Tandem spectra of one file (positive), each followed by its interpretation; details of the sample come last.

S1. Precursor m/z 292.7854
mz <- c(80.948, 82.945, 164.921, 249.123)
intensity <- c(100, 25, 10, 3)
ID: Likely inorganic or metal-containing ion. It comes off at 0.7 min.

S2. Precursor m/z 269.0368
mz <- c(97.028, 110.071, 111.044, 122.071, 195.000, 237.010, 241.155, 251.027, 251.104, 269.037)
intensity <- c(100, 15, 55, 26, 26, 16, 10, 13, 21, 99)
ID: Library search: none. Tentative formulas, best first: C16H10ClO2+ (42% of fragment height); C15H10O3P+ (42% of fragment height). Precursor loses H2O to 251.027, CH4O to 237.010. It comes off at 0.9 min.

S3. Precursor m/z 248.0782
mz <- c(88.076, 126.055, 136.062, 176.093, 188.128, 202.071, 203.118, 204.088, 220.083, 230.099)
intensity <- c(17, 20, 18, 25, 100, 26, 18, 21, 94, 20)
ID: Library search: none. No confident formula. Precursor loses CO to 220.083, CO2 to 204.088. Low-mass fragments fit 136.062 C5H6N5+, 126.055 C6H8NO2+, 88.076 C4H10NO+. It comes off at 0.9 min.

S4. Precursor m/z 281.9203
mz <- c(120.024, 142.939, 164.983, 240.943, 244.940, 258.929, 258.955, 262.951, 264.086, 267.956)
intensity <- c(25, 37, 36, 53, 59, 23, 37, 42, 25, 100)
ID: Likely inorganic or metal-containing ion. It comes off at 0.8 min.

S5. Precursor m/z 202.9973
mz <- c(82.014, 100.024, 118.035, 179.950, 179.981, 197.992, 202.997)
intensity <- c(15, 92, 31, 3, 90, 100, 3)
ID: Likely magnesium adduct ion: MgC4H7N2O4S+. It comes off at 0.8 min.

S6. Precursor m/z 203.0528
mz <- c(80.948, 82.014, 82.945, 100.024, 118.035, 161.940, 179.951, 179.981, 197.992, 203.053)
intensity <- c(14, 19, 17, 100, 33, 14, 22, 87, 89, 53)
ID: Tentative composition C6H12NaO6+. This spectrum alone may not be enough to confirm it. Much of the strong signal is not assigned to this ion. It comes off at 0.7 min.

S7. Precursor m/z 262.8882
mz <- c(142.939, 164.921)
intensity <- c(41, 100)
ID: Likely inorganic or metal-containing ion. It comes off at 0.8 min.

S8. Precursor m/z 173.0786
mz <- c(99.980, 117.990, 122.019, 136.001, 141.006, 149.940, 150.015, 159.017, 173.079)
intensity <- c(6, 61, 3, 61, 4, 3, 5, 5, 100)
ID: Tentative composition C6H14NaO4+. This spectrum alone may not be enough to confirm it. Much of the strong signal is not assigned to this ion. It comes off at 0.7 min.

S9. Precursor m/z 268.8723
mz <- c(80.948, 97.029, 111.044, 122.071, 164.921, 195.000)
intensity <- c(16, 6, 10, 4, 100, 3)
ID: Likely inorganic or metal-containing ion. It comes off at 0.7 min.

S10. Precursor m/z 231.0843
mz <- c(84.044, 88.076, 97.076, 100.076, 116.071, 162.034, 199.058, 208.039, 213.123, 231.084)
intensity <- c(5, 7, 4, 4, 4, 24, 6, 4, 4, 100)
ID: Tentative composition C8H16NaO6+. A better scan would help confirm this. It comes off at 0.9 min.

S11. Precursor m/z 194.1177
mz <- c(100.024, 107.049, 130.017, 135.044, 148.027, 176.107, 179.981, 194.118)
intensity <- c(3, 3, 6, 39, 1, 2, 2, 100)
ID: Ion formula C11H16NO2+; adduct and structure open. A better scan would help confirm this. It comes off at 0.7 min.
Peak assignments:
107.049 C7H7O+
135.044 C8H7O2+
176.107 C11H14NO+
194.118 C11H16NO2+ precursor

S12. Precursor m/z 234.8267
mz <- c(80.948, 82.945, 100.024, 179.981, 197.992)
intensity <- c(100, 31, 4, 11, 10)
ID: Likely inorganic or metal-containing ion. A better scan would help confirm this. It comes off at 0.7 min.

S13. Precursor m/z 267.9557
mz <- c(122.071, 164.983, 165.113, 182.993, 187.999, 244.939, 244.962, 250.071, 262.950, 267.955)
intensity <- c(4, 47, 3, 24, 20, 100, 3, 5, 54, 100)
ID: Likely inorganic or metal-containing ion. It comes off at 0.8 min.

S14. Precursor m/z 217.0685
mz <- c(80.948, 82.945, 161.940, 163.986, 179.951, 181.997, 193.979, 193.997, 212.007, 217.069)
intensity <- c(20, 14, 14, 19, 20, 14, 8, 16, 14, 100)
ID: Likely inorganic or metal-containing ion. A better scan would help confirm this. It comes off at 0.7 min.

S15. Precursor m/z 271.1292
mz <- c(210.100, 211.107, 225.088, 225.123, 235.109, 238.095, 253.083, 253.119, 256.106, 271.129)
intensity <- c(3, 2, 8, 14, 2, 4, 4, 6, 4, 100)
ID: Tentative composition C12H19N2O5+. A better scan would help confirm this. It comes off at 0.9 min.
Peak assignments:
210.100 C10H14N2O3+•
225.123 C11H17N2O3+
235.109 C12H15N2O3+
238.095 C11H14N2O4+•
253.119 C12H17N2O4+
256.106 C11H16N2O5+•
271.129 C12H19N2O5+ precursor

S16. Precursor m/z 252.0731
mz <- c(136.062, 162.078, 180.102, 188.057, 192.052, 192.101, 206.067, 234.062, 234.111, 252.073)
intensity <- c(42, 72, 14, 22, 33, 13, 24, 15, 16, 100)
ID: [M+H]+ of C9H9N5O4; best candidate, uncertain: 2-(9H-purin-6-ylamino)butanedioic acid, O=C(O)CC(Nc1ncnc2[nH]cnc12)C(=O)O. It comes off at 1.0 min.
Possible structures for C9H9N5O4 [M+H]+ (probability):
2-(9H-purin-6-ylamino)butanedioic acid, O=C(O)CC(Nc1ncnc2[nH]cnc12)C(=O)O 0.55
not listed 0.45
Peak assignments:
136.062 C5H6N5+
162.078 C7H8N5+
188.057 C8H6N5O+
192.052 C7H6N5O2+
206.067 C8H8N5O2+
234.062 C9H8N5O3+
252.073 C9H10N5O4+ precursor

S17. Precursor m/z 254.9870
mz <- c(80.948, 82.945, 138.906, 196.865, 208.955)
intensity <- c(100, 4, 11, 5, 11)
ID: Likely inorganic or metal-containing ion. It comes off at 0.6 min.

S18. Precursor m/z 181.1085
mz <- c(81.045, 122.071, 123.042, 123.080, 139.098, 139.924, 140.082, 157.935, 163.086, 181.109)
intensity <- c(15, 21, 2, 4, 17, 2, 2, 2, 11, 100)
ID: [M+H]+ of C8H12N4O; best candidate, uncertain: N-[(4-amino-2-methylpyrimidin-5-yl)methyl]acetamide, CC(=O)NCc1cnc(C)nc1N. It comes off at 0.8 min.
Possible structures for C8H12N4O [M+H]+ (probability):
N-[(4-amino-2-methylpyrimidin-5-yl)methyl]acetamide, CC(=O)NCc1cnc(C)nc1N 0.62
not listed 0.38
Peak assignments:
81.045 C4H5N2+
122.071 C6H8N3+
139.098 C6H11N4+
140.082 C6H10N3O+
181.109 C8H13N4O+ precursor

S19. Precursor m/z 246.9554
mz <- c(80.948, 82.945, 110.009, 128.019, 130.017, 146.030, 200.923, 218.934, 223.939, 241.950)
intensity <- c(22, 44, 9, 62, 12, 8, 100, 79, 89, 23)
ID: Likely inorganic or metal-containing ion. It comes off at 0.6 min.

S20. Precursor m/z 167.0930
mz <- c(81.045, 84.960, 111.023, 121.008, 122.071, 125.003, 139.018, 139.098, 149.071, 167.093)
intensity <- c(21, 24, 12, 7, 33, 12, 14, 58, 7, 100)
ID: Likely formula C7H10N4O ([M+H]+, ion C7H11N4O+). A better scan would help confirm this. It comes off at 0.9 min.
Possible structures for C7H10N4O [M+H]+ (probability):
4-amino-5-formamidomethyl-2-methylpyrimidine, Cc1ncc(CNC=O)c(N)n1 0.39
not listed 0.61
Peak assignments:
81.045 C4H5N2+
122.071 C6H8N3+
139.098 C6H11N4+
167.093 C7H11N4O+ precursor

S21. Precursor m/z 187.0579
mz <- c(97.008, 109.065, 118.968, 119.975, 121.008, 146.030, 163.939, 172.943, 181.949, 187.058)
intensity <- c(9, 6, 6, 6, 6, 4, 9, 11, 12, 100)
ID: Tentative composition C6H12NaO5+. A better scan would help confirm this. It comes off at 0.8 min.

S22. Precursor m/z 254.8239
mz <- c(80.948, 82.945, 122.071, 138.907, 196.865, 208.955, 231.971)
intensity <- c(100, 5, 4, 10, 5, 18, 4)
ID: Likely inorganic or metal-containing ion. It comes off at 0.7 min.

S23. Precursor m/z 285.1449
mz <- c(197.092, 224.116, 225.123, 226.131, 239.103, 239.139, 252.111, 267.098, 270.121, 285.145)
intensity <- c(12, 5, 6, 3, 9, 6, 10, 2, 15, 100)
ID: Likely Palythene, CC=CNC1=C(OC)C(=NCC(=O)O)CC(O)(CO)C1 (C13H20N2O5, [M+H]+). It comes off at 0.9 min.
Possible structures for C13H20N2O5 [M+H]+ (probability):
Palythene, CC=CNC1=C(OC)C(=NCC(=O)O)CC(O)(CO)C1 0.76
not listed 0.24
Peak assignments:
197.092 C9H13N2O3+
224.116 C11H16N2O3+•
225.123 C11H17N2O3+ (piece *N=C1CC(O)(CO)CC(NC=CC)=C1OC)
226.131 C11H18N2O3+•
239.103 C11H15N2O4+
239.139 C12H19N2O3+
252.111 C12H16N2O4+•
270.121 C12H18N2O5+•
285.145 C13H21N2O5+ precursor

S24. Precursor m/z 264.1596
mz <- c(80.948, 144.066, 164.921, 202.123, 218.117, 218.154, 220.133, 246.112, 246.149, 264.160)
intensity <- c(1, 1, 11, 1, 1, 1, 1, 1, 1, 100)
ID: Tentative composition C15H22NO3+. This spectrum alone may not be enough to confirm it. It comes off at 0.7 min.

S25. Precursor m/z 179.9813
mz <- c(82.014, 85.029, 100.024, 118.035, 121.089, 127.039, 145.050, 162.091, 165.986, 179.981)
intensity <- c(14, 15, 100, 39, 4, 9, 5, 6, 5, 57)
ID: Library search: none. No confident formula. Precursor loses SO3 to 100.024. It comes off at 0.8 min.

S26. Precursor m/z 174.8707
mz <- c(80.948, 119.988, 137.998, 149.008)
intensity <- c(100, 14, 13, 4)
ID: Likely inorganic or metal-containing ion. It comes off at 0.6 min.

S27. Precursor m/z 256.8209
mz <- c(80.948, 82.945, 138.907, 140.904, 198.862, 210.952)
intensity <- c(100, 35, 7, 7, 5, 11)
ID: Likely inorganic or metal-containing ion. It comes off at 0.7 min.

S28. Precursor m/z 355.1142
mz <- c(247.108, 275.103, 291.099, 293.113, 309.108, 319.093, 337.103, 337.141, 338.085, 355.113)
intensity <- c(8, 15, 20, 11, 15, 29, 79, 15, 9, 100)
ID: Likely formula C15H18N2O8 ([M+H]+, ion C15H19N2O8+). It comes off at 1.0 min.
Possible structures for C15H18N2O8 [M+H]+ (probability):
O=C(O)CCCC(NC=CC1=CC(C(=O)O)=NC(C(=O)O)C1)C(=O)O (in silico) 0.08
Nc1c(CC(=O)O)c(N)c(CC(=O)O)c(CC(=O)O)c1CCC(=O)O 0.04
Nc1c(CCC(=O)O)c(CC(=O)O)c(N)c(CC(=O)O)c1CC(=O)O 0.03
not listed 0.85
Peak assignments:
247.108 C13H15N2O3+
275.103 C14H15N2O4+
291.099 C14H15N2O5+
293.113 C14H17N2O5+
309.108 C14H17N2O6+
319.093 C15H15N2O6+
337.103 C15H17N2O7+
355.113 C15H19N2O8+ precursor

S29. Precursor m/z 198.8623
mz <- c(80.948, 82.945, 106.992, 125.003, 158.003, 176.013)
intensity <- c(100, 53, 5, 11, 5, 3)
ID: Likely inorganic or metal-containing ion. It comes off at 0.7 min.

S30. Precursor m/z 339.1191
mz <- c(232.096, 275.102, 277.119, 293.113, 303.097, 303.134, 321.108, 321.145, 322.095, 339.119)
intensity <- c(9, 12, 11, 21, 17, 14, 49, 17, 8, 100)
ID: Likely formula C15H18N2O7 ([M+H]+, ion C15H19N2O7+). It comes off at 1.1 min.
Peak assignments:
232.096 C13H14NO3+
275.102 C14H15N2O4+
277.119 C14H17N2O4+
293.113 C14H17N2O5+
303.097 C15H15N2O5+
321.108 C15H17N2O6+
339.119 C15H19N2O7+ precursor

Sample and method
Source given for the study: environmental samples
Instrument: Q Exactive
Preparation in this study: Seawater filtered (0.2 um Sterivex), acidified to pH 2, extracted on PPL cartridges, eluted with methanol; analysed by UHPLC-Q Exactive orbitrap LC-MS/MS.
This injection: material: seawater dissolved organic matter extract; extract: PPL solid-phase extraction, methanol eluate; time: initial; setting: dark incubation experiment
Data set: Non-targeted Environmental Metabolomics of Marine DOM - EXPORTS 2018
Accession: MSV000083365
